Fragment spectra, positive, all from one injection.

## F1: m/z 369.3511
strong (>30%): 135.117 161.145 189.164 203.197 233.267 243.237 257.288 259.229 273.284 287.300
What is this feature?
Ion formula C27H45+; adduct and structure open. This scan alone may not settle the call. Some main peaks are unassigned, so the spectrum may be mixed. Elutes at 29.5 min.

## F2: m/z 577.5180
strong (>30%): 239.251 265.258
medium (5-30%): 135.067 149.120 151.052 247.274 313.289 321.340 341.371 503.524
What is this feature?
Tentative composition C37H69O4+. Some main peaks are unassigned, so the spectrum may be mixed. Elutes at 29.1 min.

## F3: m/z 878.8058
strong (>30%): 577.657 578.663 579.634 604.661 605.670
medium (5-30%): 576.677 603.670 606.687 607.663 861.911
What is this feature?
Tentative composition C55H106NO6+. Class: Glycerolipids. The selected precursor is its M+2 isotope peak. Confidence 0.87. Elutes at 28.5 min.

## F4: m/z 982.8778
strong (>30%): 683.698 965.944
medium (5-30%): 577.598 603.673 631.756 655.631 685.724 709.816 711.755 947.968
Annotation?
Tentative composition C63H116NO6+. Some main peaks are unassigned, so the spectrum may be mixed. Elutes at 29.2 min.

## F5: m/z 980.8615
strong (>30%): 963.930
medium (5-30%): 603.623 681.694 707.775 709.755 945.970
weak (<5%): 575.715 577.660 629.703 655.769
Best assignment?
Tentative composition C63H114NO6+. Some main peaks are unassigned, so the spectrum may be mixed. Elutes at 28.7 min.

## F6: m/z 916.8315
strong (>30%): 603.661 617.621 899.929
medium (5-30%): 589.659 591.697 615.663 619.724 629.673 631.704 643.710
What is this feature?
Ion formula C58H110NO6+; adduct and structure open. Elutes at 28.8 min.

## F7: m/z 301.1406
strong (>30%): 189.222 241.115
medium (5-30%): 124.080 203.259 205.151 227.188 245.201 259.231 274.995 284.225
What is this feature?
Tentative composition C16H22NaO4+. This scan alone may not settle the call. Some main peaks are unassigned, so the spectrum may be mixed. Elutes at 29.3 min.

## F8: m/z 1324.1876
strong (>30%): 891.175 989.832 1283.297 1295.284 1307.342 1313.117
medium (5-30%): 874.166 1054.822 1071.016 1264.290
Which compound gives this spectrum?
Tentative composition C90H156NaO4+. Another ion of the same compound would help confirm this. Some main peaks are unassigned, so the spectrum may be mixed. Elutes at 29.6 min.

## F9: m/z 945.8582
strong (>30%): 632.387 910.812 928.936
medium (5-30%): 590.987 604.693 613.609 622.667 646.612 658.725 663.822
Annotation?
Ion formula C59H113N2O6+; adduct and structure open. Another ion of the same compound would help confirm this. Elutes at 29.0 min.

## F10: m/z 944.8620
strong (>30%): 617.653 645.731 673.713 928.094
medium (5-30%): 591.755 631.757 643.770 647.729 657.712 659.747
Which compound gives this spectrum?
Tentative composition C60H114NO6+. Elutes at 29.5 min.

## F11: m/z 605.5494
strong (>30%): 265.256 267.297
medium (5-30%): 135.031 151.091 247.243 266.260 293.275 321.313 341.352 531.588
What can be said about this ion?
Tentative composition C39H73O4+. Some main peaks are unassigned, so the spectrum may be mixed. Elutes at 29.0 min.

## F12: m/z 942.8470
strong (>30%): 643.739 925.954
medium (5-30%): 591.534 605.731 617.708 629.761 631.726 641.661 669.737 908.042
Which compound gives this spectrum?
Tentative composition C60H112NO6+. Some main peaks are unassigned, so the spectrum may be mixed. Elutes at 28.9 min.

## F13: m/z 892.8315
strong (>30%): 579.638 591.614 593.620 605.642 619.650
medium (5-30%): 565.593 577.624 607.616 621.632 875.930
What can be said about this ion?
Tentative composition C56H110NO6+. Elutes at 29.5 min.

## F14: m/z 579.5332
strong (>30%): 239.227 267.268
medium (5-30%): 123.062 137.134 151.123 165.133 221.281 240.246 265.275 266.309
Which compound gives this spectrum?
Ion formula C37H71O4+; adduct and structure open. This scan alone may not settle the call. Elutes at 29.1 min.

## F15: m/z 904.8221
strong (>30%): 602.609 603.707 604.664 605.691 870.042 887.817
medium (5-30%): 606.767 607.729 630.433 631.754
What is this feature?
Tentative composition C57H108NO6+. The selected precursor is its M+2 isotope peak. Elutes at 28.7 min.

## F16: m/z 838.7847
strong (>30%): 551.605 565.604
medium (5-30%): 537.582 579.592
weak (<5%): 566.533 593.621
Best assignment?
Tentative composition C52H104NO6+. Elutes at 28.6 min.

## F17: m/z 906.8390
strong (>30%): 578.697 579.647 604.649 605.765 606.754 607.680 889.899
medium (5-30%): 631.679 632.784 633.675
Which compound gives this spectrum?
Tentative composition C57H110NO6+. The selected precursor is its M+2 isotope peak. Elutes at 28.9 min.

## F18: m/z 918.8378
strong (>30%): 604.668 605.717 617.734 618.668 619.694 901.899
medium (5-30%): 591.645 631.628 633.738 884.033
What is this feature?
Ion formula C58H110NO6+; adduct and structure open. The selected precursor is its M+2 isotope peak. Elutes at 28.8 min.

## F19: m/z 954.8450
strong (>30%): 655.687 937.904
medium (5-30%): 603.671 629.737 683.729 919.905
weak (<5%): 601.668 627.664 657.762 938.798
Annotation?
Tentative composition C61H112NO6+. This scan alone may not settle the call. Some main peaks are unassigned, so the spectrum may be mixed. Elutes at 28.6 min.

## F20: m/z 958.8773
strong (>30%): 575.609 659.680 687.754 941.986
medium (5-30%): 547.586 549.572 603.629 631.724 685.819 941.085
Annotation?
Tentative composition C61H116NO6+. Elutes at 29.5 min.

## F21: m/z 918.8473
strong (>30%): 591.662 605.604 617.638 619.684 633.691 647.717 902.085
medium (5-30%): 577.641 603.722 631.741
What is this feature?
Tentative composition C58H112NO6+. Elutes at 29.5 min.

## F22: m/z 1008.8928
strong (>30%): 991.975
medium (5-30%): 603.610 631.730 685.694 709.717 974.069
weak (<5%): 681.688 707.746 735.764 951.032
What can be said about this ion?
Tentative composition C65H118NO6+. Some main peaks are unassigned, so the spectrum may be mixed. Elutes at 29.3 min.

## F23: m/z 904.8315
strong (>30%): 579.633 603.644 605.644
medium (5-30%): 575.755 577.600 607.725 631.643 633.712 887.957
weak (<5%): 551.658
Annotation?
Tentative composition C57H110NO6+. Elutes at 29.3 min.

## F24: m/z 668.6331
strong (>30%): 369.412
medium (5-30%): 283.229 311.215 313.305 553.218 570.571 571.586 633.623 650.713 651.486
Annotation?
Tentative composition C45H82NO2+. This scan alone may not settle the call. Elutes at 29.6 min.

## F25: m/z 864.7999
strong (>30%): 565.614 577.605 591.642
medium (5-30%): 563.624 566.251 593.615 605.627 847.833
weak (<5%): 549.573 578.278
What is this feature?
Ion formula C54H106NO6+; adduct and structure open. This scan alone may not settle the call. Elutes at 28.5 min.

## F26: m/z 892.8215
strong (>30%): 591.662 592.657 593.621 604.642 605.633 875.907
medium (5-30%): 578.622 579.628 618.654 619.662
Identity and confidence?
Ion formula C56H108NO6+; adduct and structure open. The selected precursor is its M+2 isotope peak. Elutes at 28.6 min.

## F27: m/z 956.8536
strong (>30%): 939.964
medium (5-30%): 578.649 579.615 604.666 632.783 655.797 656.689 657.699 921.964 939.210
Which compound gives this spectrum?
Tentative composition C61H112NO6+. The selected precursor is its M+2 isotope peak. Elutes at 28.7 min.

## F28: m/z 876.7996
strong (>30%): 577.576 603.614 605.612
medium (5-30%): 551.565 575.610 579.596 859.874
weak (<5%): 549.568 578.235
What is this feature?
Ion formula C55H106NO6+; adduct and structure open. This scan alone may not settle the call. Elutes at 28.7 min.

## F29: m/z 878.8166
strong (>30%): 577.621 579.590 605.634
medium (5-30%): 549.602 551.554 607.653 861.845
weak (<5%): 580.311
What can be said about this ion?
Tentative composition C55H108NO6+. This scan alone may not settle the call. Elutes at 29.3 min.

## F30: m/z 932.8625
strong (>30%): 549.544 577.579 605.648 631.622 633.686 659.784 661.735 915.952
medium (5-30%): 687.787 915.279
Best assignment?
Tentative composition C59H114NO6+. Elutes at 29.6 min.

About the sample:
Sample origin: Homo sapiens
Instrument: LTQ Orbitrap Velos
Sample metadata: time: 72 h; material: cultured cells (lipid extract); method: positive ion mode lipidomics, LC-MS/MS; dose: 30 uM; strain: Huh7 cell line
Study: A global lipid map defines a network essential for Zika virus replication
Keywords: lipidomics, Zika virus
